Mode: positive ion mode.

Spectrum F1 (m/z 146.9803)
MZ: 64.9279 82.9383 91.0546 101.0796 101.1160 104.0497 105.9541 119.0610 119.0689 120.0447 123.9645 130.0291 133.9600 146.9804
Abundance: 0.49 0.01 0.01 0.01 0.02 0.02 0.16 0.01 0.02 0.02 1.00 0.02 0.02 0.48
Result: Likely inorganic or metal-containing ion. Observed at 490 s.

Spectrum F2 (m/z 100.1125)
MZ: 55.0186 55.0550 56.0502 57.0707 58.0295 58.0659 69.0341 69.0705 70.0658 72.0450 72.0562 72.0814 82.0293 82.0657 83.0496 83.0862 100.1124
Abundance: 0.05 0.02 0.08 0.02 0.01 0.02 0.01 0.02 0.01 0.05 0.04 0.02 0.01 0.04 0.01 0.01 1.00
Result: Ion formula probably C6H14N+. Observed at 497 s.

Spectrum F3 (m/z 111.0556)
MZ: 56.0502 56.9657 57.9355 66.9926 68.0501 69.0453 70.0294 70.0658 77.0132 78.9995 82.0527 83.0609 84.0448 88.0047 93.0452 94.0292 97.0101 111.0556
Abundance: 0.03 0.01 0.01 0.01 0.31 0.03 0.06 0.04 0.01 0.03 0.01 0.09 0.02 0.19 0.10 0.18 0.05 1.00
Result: Precursor loses NH3 to 94.0292, H2O to 93.0452, CO to 83.0609, HNCO to 68.0501. Low-mass fragments fit 94.0292 C5H4NO+, 93.0452 C5H5N2+, 84.0448 C4H6NO+, 83.0609 C4H7N2+, 70.0294 C3H4NO+, 69.0453 C3H5N2+, 68.0501 C4H6N+, 56.0502 C3H6N+. Observed at 494 s.

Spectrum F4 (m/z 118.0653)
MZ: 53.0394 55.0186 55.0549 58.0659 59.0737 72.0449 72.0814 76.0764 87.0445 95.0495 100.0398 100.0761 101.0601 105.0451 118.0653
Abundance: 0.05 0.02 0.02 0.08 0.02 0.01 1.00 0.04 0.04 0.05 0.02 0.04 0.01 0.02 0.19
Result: Ion formula probably C8H8N+. Much of the strong signal is not assigned to this ion. Observed at 499 s.

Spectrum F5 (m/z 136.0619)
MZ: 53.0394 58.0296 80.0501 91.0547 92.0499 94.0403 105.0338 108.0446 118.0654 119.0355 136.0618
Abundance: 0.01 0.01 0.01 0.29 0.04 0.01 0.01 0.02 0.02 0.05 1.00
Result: Ion formula C5H6N5+; adduct and structure open. Observed at 484 s.

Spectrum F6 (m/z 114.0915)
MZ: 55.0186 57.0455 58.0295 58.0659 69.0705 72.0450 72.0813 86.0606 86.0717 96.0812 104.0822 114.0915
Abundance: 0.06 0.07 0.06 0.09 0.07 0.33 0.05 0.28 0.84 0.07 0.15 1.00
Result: Ion formula C6H12NO+; adduct and structure open. Observed at 498 s.

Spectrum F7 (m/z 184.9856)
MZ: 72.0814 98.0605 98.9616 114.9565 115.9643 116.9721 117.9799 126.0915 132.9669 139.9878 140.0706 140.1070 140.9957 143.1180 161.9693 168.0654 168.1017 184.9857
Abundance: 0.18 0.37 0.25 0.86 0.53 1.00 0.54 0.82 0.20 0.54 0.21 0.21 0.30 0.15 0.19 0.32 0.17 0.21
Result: Likely inorganic or metal-containing ion. Observed at 505 s.

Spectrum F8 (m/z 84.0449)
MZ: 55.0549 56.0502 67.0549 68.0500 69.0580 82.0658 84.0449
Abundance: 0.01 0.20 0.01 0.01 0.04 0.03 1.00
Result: C4H6NO+; most likely C4H5NO as [M+H]+. No structure assigned. Observed at 491 s.
Peak assignments: 56.0502 C3H6N+ (loss of CO) | 84.0449 C4H6NO+ (precursor)

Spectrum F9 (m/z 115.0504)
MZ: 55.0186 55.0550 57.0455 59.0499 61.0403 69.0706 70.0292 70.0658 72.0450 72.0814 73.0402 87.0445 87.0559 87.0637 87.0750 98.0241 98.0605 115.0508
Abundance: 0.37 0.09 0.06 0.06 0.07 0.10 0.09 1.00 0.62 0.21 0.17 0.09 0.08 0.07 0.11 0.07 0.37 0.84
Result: Ion formula C4H7N2O2+; adduct and structure open. Observed at 494 s.

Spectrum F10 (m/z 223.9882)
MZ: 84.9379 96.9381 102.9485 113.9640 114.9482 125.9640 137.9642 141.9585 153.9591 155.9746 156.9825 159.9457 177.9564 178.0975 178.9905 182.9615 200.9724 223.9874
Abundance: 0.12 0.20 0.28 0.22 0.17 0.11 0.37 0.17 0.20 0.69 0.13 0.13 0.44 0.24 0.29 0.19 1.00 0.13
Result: Likely inorganic or metal-containing ion. Observed at 499 s.

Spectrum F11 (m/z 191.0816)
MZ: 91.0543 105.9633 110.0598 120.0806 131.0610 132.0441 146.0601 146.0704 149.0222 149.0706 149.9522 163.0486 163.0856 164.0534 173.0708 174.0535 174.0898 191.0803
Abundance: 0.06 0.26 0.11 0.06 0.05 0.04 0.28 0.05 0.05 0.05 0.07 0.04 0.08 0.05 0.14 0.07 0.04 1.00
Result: Precursor loses H2O to 173.0708, C2H2O to 149.0706, CH3NO to 146.0601, C2H4O2 to 131.0610. Low-mass fragments fit 131.0610 C8H7N2+, 120.0806 C8H10N+, 91.0543 C7H7+. Commonly read as 120.0806 (phenylalanine immonium), 91.0543 (benzyl or tropylium), though other structures fit. Observed at 488 s.

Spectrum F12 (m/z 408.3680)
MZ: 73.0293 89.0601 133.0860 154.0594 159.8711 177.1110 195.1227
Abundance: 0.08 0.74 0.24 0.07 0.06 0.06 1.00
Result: [M+NH4]+ of C22H46O5; a weak lead is 2-[2-[2-(2-tetradecoxyethoxy)ethoxy]ethoxy]ethanol, CCCCCCCCCCCCCCOCCOCCOCCOCCO or something close to it. Likely class: Organooxygen compounds. Observed at 482 s.
Peak assignments: 73.0293 C3H5O2+ | 195.1227 C8H19O5+
Chance of each structure for C22H46O5 [M+NH4]+: 2-[2-[2-(2-tetradecoxyethoxy)ethoxy]ethoxy]ethanol, CCCCCCCCCCCCCCOCCOCCOCCOCCO, p=62% | other, p=38%

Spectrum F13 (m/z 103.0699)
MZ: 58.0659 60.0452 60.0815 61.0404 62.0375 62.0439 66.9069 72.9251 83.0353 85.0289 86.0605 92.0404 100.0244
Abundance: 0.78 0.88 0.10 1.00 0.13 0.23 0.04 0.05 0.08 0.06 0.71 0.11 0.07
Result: Not annotated. Observed at 484 s.

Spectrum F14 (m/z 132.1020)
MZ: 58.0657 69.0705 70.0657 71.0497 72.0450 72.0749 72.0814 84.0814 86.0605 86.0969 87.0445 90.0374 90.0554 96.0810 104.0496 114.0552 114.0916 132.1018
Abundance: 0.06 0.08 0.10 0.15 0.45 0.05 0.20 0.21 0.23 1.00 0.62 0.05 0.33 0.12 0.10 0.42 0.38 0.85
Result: C6H14NO2+; most likely C6H13NO2 as [M+H]+. No structure assigned. A better scan would help confirm this. Observed at 502 s.
Peak assignments: 58.0657 C3H8N+ (loss of C3H6O2) | 69.0705 C5H9+ (loss of CH5NO2) | 70.0657 C4H8N+ (loss of C2H6O2) | 71.0497 C4H7O+ (loss of C2H7NO) | 72.0450 C3H6NO+ (loss of C3H8O) | 72.0814 C4H10N+ (loss of C2H4O2) | 84.0814 C5H10N+ (loss of CH4O2) | 86.0605 C4H8NO+ (loss of C2H6O) | 86.0969 C5H12N+ (loss of CH2O2) | 87.0445 C4H7O2+ (loss of C2H7N) | 90.0554 C3H8NO2+ (loss of C3H6) | 96.0810 C6H10N+ (loss of 2 H2O) | 114.0916 C6H12NO+ (loss of H2O) | 132.1018 C6H14NO2+ (precursor)

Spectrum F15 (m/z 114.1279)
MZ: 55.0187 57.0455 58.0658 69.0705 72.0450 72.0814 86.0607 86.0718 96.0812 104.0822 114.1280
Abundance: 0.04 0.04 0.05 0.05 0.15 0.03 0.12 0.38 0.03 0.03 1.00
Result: Ion formula probably C7H16N+. Observed at 483 s.

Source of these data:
Acquired on: Q Exactive Plus
Study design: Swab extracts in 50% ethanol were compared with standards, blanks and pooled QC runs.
Sample: material: carnitine standard; method: positive mode, Q Exactive Plus; run type: standard
Dataset: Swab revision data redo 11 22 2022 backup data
